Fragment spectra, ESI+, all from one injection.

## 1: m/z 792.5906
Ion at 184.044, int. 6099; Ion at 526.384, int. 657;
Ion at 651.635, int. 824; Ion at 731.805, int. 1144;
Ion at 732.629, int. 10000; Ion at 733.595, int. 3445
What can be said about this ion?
Tentative composition C46H83NO7P+. RT = 20.3 min

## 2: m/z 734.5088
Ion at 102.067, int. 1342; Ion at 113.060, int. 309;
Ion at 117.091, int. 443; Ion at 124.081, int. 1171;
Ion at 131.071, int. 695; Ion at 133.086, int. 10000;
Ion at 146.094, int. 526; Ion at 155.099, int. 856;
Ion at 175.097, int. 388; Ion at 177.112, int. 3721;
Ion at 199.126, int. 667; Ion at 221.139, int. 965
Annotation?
Low-mass fragments fit 133.086 C6H13O3+, 131.071 C6H11O3+. No formula scored well. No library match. RT = 6.5 min

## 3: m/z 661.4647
Ion at 229.104, int. 358; Ion at 363.249, int. 355;
Ion at 417.232, int. 477; Ion at 475.132, int. 534;
Ion at 531.357, int. 1406; Ion at 545.451, int. 336;
Ion at 547.436, int. 345; Ion at 554.615, int. 384;
Ion at 561.455, int. 518; Ion at 565.446, int. 370;
Ion at 571.357, int. 537; Ion at 573.450, int. 552;
Ion at 585.526, int. 665; Ion at 594.882, int. 401;
Ion at 601.363, int. 1199; Ion at 603.079, int. 1277;
Ion at 617.853, int. 575; Ion at 626.416, int. 630;
Ion at 639.432, int. 338; Ion at 643.452, int. 2893 "C37H64NaO7+";
Ion at 644.461, int. 10000 "C37H65NaO7+•"; Ion at 652.772, int. 623
Which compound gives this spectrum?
Tentative composition C37H66NaO8+. Likely class: Fatty Acyls. RT = 5.7 min.
Chance of each structure for C37H66O8 [M+Na]+: Squamostatin-A, CCCCCCC(O)CCCC(O)C1CCC(C(O)CCC(O)C2CCC(CCCCCCCCCC3=CC(C)OC3=O)O2)O1, p=0.15; Rollimusin, CCCCCCC(O)CCCC(O)C1CCC(C2CCC(C(O)CCCCC(O)CCCCCCCC3=CC(C)OC3=O)O2)O1, p=0.06; 27-hydroxybullatacin, CCCCCCCC(O)CCC(O)C1CCC(C2CCC(C(O)CCCCCCCCCCC(O)CC3=CC(C)OC3=O)O2)O1, p=0.05; something else, p=0.74

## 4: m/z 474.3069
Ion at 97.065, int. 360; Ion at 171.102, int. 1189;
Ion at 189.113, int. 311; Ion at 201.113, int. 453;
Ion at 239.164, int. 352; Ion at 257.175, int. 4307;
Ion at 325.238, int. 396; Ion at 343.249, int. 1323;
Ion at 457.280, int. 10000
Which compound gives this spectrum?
Precursor loses NH3 to 457.280. Formula candidates: C24H44NO8+ (score 0.89, explains 97%). If right, neutral C24H40O8, [M+NH4]+. Assuming C24H44NO8+: fragment formulas: 457.280 C24H41O8+, 343.249 C19H35O5+, 257.175 C14H25O4+, 201.113 C10H17O4+, 171.102 C9H15O3+. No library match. RT = 5.7 min

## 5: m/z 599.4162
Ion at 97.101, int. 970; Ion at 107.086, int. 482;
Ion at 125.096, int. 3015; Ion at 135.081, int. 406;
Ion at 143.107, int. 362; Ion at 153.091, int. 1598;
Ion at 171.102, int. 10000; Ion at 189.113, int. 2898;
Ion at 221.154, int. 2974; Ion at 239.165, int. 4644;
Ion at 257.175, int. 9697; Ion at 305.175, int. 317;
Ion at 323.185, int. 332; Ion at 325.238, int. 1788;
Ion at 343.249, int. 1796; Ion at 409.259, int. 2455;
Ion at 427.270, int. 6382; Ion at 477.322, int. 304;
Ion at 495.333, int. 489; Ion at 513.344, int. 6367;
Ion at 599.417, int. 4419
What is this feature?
Formula candidates: C33H59O9+ (score 0.80, explains 98%). If right, neutral C33H58O9, [M+H]+. Assuming C33H59O9+: main product ions: 513.344 C28H49O8+, 495.333 C28H47O7+, 427.270 C23H39O7+, 409.259 C23H37O6+, 343.249 C19H35O5+, 325.238 C19H33O4+, 257.175 C14H25O4+, 239.165 C14H23O3+, 221.154 C14H21O2+, 189.113 C9H17O4+, 171.102 C9H15O3+, 153.091 C9H13O2+, 135.081 C9H11O+, 125.096 C8H13O+, 107.086 C8H11+, 97.101 C7H13+. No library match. RT = 6.0 min

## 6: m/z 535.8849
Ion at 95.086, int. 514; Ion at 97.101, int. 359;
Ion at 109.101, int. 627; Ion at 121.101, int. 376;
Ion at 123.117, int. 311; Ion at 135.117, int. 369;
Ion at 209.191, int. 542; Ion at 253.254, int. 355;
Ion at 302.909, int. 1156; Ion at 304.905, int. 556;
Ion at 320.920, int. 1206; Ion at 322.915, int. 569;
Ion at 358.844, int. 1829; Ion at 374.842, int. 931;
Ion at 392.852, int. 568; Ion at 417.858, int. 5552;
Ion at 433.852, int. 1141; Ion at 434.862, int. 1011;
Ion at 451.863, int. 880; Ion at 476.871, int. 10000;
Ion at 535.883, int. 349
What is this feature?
Reads as inorganic or metal-containing ion. RT = 13.4 min

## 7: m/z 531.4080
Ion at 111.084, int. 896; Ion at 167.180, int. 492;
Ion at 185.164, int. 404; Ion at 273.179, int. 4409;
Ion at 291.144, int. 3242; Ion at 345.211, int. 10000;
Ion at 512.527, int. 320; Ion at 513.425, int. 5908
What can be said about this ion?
Tentative composition C30H59O5S+. A better scan would help confirm this. Much of the strong signal is not assigned to this ion. RT = 16.7 min

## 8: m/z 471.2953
Ion at 101.060, int. 438 "C5H9O2+"; Ion at 111.044, int. 1594 "C6H7O2+";
Ion at 125.096, int. 936 "C8H13O+"; Ion at 129.055, int. 1086 "C6H9O3+";
Ion at 171.102, int. 4207 "C9H15O3+"; Ion at 179.107, int. 364;
Ion at 189.112, int. 1251 "C9H17O4+"; Ion at 197.118, int. 608 "C11H17O3+";
Ion at 215.128, int. 1801 "C11H19O4+"; Ion at 221.154, int. 903 "C14H21O2+";
Ion at 239.165, int. 1552 "C14H23O3+"; Ion at 257.175, int. 10000 "C14H25O4+";
Ion at 325.238, int. 929 "C19H33O4+"; Ion at 367.212, int. 424 "C20H31O6+";
Ion at 385.223, int. 907 "C20H33O7+"; Ion at 471.296, int. 9131 "C25H43O8+ precursor"
Best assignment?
Tentative composition C25H43O8+. RT = 6.0 min

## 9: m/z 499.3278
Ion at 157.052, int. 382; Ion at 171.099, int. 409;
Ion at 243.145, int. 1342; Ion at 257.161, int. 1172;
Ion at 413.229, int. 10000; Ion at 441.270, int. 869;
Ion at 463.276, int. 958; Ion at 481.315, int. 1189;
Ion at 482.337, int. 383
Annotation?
Formula candidates: C28H43N4O4+ (score 0.27, explains 68%). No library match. RT = 6.7 min

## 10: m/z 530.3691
Ion at 125.096, int. 328; Ion at 171.102, int. 1294 "C9H15O3+";
Ion at 189.112, int. 309; Ion at 199.133, int. 313;
Ion at 239.165, int. 590 "C14H23O3+"; Ion at 257.175, int. 1903 "C14H25O4+";
Ion at 285.206, int. 401 "C16H29O4+"; Ion at 427.270, int. 1638 "C23H39O7+";
Ion at 455.301, int. 651 "C25H43O7+"; Ion at 471.249, int. 824;
Ion at 513.343, int. 10000 "C28H49O8+"
Which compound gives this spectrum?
Likely formula C28H48O8 ([M+NH4]+, ion C28H52NO8+). RT = 7.2 min.
Chance of each structure for C28H48O8 [M+NH4]+: CC1(C)COC(=O)CCCCCCCC(=O)OCC(C)(C)COC(=O)CCCCCCCC(=O)OC1 (in silico), p=0.14; something else, p=0.86

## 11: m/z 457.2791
Ion at 125.060, int. 5000 "C7H9O2+"; Ion at 125.096, int. 1586 "C8H13O+";
Ion at 143.071, int. 3037 "C7H11O3+"; Ion at 153.091, int. 800 "C9H13O2+";
Ion at 157.086, int. 998 "C8H13O3+"; Ion at 171.102, int. 4749 "C9H15O3+";
Ion at 183.102, int. 894 "C10H15O3+"; Ion at 189.113, int. 1189 "C9H17O4+";
Ion at 193.122, int. 570 "C12H17O2+"; Ion at 201.113, int. 2563 "C10H17O4+";
Ion at 211.133, int. 1960 "C12H19O3+"; Ion at 221.154, int. 494 "C14H21O2+";
Ion at 229.144, int. 6279 "C12H21O4+"; Ion at 239.165, int. 1306 "C14H23O3+";
Ion at 243.159, int. 2216 "C13H23O4+"; Ion at 257.175, int. 3572 "C14H25O4+";
Ion at 269.175, int. 718 "C15H25O4+"; Ion at 297.207, int. 1152 "C17H29O4+";
Ion at 371.207, int. 1425 "C19H31O7+"; Ion at 381.228, int. 1104 "C21H33O6+";
Ion at 399.238, int. 1829 "C21H35O7+"; Ion at 457.280, int. 10000 "C24H41O8+ precursor"
Identity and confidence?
Tentative composition C24H41O8+. RT = 5.5 min

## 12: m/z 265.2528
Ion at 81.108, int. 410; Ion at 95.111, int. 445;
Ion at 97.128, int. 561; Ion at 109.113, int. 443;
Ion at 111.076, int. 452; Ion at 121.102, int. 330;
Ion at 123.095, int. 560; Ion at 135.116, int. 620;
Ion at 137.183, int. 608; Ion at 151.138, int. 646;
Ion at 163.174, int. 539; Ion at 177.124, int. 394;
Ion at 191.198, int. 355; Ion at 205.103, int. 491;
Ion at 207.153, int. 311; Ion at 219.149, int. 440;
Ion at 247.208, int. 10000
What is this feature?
Ion formula C18H33O+; adduct and structure open. A better scan would help confirm this. Much of the strong signal is not assigned to this ion. RT = 9.7 min

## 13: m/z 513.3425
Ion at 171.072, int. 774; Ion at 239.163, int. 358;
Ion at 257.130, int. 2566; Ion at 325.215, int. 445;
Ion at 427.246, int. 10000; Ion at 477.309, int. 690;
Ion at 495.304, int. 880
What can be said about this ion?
Tentative composition C28H49O8+. A better scan would help confirm this. Much of the strong signal is not assigned to this ion. RT = 6.0 min

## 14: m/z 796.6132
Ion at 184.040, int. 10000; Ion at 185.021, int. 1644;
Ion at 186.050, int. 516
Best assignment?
Likely the lipid PC O-38:5 (C46H84NO7P, [M+H]+). What was isolated is the M+2 isotope of that ion. RT = 20.3 min

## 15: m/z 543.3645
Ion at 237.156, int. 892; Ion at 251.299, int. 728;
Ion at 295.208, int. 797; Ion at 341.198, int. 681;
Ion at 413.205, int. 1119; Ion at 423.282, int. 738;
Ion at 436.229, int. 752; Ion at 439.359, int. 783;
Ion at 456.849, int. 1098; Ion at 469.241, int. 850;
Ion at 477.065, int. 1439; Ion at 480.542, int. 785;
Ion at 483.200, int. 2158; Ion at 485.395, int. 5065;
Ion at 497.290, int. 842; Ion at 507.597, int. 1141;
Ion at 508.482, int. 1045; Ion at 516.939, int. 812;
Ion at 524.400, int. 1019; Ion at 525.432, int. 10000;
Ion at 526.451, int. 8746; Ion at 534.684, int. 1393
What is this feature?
Ion formula C28H51N2O8+; adduct and structure open. Another ion of the same compound would help confirm this. Much of the strong signal is not assigned to this ion. RT = 6.3 min

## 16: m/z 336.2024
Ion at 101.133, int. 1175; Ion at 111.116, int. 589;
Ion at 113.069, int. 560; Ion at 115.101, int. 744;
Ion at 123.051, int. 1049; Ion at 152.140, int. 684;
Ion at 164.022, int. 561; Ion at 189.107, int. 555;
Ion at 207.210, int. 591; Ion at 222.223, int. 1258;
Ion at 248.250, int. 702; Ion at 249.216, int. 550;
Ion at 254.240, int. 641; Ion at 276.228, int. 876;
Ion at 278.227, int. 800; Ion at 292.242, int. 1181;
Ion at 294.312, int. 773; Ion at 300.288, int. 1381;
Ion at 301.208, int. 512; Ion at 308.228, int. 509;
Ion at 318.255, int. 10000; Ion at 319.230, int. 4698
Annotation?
Tentative composition C15H30NO7+. Another ion of the same compound would help confirm this. RT = 10.1 min

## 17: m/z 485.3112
Ion at 97.101, int. 1108 "C7H13+"; Ion at 107.086, int. 511 "C8H11+";
Ion at 125.060, int. 1097 "C7H9O2+"; Ion at 125.096, int. 3423 "C8H13O+";
Ion at 135.081, int. 538 "C9H11O+"; Ion at 143.071, int. 932 "C7H11O3+";
Ion at 153.091, int. 2012 "C9H13O2+"; Ion at 171.102, int. 8745 "C9H15O3+";
Ion at 189.113, int. 2357 "C9H17O4+"; Ion at 193.123, int. 667 "C12H17O2+";
Ion at 211.133, int. 2791 "C12H19O3+"; Ion at 221.154, int. 1395 "C14H21O2+";
Ion at 229.144, int. 6279 "C12H21O4+"; Ion at 239.165, int. 2908 "C14H23O3+";
Ion at 257.175, int. 6094 "C14H25O4+"; Ion at 297.207, int. 1736 "C17H29O4+";
Ion at 381.228, int. 793 "C21H33O6+"; Ion at 399.239, int. 3147 "C21H35O7+";
Ion at 409.259, int. 1556 "C23H37O6+"; Ion at 427.270, int. 2576 "C23H39O7+";
Ion at 467.301, int. 488 "C26H43O7+"; Ion at 485.312, int. 10000 "C26H45O8+ precursor"
Identity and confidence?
Tentative composition C26H45O8+. RT = 6.3 min

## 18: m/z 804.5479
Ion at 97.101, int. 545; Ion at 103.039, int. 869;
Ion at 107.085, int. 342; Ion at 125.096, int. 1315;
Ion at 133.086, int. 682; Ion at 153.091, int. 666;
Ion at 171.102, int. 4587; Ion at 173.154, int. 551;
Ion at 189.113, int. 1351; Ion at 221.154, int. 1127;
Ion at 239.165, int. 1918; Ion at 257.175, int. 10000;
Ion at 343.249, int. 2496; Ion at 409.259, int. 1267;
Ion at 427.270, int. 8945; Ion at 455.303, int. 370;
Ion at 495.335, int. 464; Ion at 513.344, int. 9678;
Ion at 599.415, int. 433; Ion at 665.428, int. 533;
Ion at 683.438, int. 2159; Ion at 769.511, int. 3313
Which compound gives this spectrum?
Precursor loses H2O + NH3 to 769.511. Low-mass fragments fit 171.102 C9H15O3+, 133.086 C6H13O3+, 125.096 C8H13O+, 103.039 C4H7O3+, 97.101 C7H13+. No formula scored well. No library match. RT = 6.0 min

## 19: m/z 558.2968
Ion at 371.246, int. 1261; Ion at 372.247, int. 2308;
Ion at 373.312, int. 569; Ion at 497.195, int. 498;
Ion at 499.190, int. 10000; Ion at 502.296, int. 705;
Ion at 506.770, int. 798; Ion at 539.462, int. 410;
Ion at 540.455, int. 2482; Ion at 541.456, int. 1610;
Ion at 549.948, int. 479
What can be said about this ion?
Tentative composition C26H50KNO7P+. Another ion of the same compound would help confirm this. Much of the strong signal is not assigned to this ion. RT = 7.0 min

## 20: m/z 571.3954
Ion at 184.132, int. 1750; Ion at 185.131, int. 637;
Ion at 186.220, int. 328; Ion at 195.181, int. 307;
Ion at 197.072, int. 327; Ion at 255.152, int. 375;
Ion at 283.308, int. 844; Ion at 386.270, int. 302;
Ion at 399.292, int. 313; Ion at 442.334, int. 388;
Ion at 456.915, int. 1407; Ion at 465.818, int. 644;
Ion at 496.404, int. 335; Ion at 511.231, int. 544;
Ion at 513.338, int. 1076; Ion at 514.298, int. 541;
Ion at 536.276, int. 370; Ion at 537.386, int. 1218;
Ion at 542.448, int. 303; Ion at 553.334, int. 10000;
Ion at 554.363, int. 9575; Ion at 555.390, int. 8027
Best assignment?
Tentative composition C30H55N2O8+. Another ion of the same compound would help confirm this. RT = 7.1 min

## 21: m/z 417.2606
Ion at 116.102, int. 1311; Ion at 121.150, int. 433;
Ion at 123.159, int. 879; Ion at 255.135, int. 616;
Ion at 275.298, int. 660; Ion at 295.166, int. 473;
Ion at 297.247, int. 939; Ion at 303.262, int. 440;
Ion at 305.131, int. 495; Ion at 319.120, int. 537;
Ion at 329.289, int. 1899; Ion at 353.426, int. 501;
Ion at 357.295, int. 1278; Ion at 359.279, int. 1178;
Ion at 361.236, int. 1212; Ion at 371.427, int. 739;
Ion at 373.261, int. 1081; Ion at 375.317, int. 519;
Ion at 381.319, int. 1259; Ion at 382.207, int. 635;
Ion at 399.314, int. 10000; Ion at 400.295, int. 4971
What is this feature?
Tentative composition C18H42O8P+. Another ion of the same compound would help confirm this. RT = 10.6 min

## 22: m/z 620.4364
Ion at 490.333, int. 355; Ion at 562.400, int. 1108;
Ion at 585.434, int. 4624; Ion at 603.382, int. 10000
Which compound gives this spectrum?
Tentative composition C32H62NO10+. A better scan would help confirm this. Much of the strong signal is not assigned to this ion. RT = 5.8 min

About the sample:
Source: Homo sapiens
Mass spectrometer: LTQ Velos ETD
Study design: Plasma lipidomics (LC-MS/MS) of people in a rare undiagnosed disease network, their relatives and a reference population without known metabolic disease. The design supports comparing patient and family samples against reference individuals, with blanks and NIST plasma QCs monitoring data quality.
Sample: method: LC-MS/MS lipidomics positive mode; material: blood plasma; clinical group: undiagnosed disease network participant (proband or relative)
Dataset: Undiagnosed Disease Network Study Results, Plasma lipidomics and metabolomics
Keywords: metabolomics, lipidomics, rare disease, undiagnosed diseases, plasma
